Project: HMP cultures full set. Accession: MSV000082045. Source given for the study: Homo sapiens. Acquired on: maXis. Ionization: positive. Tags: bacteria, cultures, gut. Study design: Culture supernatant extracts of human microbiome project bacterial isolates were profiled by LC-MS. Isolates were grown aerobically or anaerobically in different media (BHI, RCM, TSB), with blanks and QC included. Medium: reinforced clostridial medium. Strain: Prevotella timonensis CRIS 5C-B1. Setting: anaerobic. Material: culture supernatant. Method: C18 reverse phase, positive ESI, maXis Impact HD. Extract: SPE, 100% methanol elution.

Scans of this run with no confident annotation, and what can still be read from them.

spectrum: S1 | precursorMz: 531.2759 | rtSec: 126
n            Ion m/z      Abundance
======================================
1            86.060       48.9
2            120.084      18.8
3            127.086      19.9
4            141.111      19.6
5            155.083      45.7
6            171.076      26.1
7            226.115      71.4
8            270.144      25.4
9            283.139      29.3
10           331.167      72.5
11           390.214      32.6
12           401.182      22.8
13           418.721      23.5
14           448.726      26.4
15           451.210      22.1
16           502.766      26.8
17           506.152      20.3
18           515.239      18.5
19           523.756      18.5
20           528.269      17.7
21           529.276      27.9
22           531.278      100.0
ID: Small ions: 86.060 C4H8NO+.

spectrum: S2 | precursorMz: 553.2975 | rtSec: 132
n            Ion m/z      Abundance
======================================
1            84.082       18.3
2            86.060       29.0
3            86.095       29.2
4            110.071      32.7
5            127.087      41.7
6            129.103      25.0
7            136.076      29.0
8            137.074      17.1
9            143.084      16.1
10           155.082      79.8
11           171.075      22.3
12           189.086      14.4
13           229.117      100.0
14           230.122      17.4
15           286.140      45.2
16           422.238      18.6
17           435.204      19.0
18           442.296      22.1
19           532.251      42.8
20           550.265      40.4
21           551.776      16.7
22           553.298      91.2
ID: Small ions: 129.103 C6H13N2O+, 86.095 C5H12N+, 86.060 C4H8NO+.

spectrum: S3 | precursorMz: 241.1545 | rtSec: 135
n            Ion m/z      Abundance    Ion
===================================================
1            82.065       22.1         C5H8N+
2            84.042       19.8
3            86.097       39.2         C5H12N+
4            95.067       7.4
5            102.053      7.4
6            103.053      6.5          C8H7+
7            110.072      6.7
8            115.036      6.5
9            128.112      7.1
10           129.099      8.3
11           132.086      8.1
12           132.100      13.8
13           138.130      7.1
14           139.041      6.7
15           139.088      13.8
16           144.099      6.9
17           167.150      9.0
18           168.109      9.4
19           195.148      100.0        C11H19N2O+ (loss of CH2O2)
20           196.127      7.6
21           197.126      24.4
22           241.155      85.0         precursor
ID: Ion C12H21N2O3+, likely [M+H]+ of C12H20N2O3; structure open. Class: Carboxylic acids and derivatives. (p = 0.83)

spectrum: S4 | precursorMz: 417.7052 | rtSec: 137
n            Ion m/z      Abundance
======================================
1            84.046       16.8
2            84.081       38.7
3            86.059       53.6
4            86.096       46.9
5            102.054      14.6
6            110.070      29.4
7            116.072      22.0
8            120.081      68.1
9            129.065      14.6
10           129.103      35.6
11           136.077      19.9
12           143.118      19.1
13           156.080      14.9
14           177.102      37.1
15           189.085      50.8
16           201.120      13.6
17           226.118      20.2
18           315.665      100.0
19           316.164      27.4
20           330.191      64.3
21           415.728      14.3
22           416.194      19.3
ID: Small ions: 136.077 C8H10NO+, 102.054 C4H8NO2+, 86.096 C5H12N+, 86.059 C4H8NO+, 84.081 C5H10N+.

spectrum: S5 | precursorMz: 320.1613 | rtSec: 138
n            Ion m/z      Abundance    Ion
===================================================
1            84.080       15.5         C5H10N+
2            86.097       37.9         C5H12N+
3            110.071      16.3         C5H8N3+
4            116.070      82.1         C5H10NO2+
5            120.081      100.0
6            121.084      9.0
7            129.103      16.4         C6H13N2O+
8            136.072      6.7          C3H10N3O3+
9            155.085      7.3          C12H11+
10           156.077      6.5          C6H10N3O2+
11           170.057      6.4
12           173.092      7.3          C7H13N2O3+
13           177.101      60.0         C10H13N2O+
14           197.103      5.6
15           197.128      5.6          C10H17N2O2+
16           199.038      5.8
17           205.096      8.4          C11H13N2O2+
18           213.123      5.8          C10H17N2O3+
19           229.154      7.9
20           239.137      6.7          C12H19N2O3+ (loss of C4H3NO)
21           270.181      6.1
22           320.164      8.0          precursor
ID: Tentative composition C16H22N3O4+. (p = 0.58).
Structure candidates for C16H21N3O4 [M+H]+, most likely first: Gly-Phe-Pro, NCC(=O)NC(Cc1ccccc1)C(=O)N1CCCC1C(=O)O 0.20; Phe-Gly-Pro, NC(Cc1ccccc1)C(=O)NCC(=O)N1CCCC1C(=O)O 0.09; none of these 0.71

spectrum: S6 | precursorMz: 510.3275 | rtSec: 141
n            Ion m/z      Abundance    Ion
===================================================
1            86.098       4.2          C5H12N+
2            116.070      6.2          C5H10NO2+
3            171.149      10.6         C9H19N2O+
4            197.131      3.3
5            199.143      14.7         C10H19N2O2+
6            213.123      100.0        C10H17N2O3+
7            214.126      12.3
8            298.212      4.2          C15H28N3O3+
9            312.193      7.7
ID: [M+H]+ of C25H43N5O6; probably CC(C)C(N)C(=O)NC(C(=O)NC(C(=O)N1CCCC1C(=O)N1CCCC1C(=O)O)C(C)C)C(C)C or a near isomer. Class: Polypeptides. (p = 0.77).
Structure candidates for C25H43N5O6 [M+H]+, most likely first: CC(C)C(N)C(=O)NC(C(=O)NC(C(=O)N1CCCC1C(=O)N1CCCC1C(=O)O)C(C)C)C(C)C 0.77; none of these 0.23

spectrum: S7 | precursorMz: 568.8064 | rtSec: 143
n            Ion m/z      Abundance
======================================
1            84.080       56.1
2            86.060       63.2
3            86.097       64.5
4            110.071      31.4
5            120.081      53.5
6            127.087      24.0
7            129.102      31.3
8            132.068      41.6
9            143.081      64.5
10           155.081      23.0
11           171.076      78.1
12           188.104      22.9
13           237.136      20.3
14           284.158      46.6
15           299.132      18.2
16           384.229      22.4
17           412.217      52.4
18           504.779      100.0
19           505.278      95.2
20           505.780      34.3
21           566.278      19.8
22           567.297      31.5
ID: Small ions: 143.081 C6H11N2O2+, 86.097 C5H12N+, 86.060 C4H8NO+, 84.080 C5H10N+.

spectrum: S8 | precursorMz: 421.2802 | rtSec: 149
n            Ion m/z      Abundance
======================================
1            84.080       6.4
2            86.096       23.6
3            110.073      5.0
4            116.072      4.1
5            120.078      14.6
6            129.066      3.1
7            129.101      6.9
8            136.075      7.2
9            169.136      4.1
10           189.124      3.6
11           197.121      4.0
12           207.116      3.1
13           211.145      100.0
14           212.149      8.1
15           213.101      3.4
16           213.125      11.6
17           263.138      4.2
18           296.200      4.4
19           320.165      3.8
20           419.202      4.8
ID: Possibly a dimer of the ion at 211.145. Small ions: 86.096 C5H12N+, 84.080 C5H10N+.
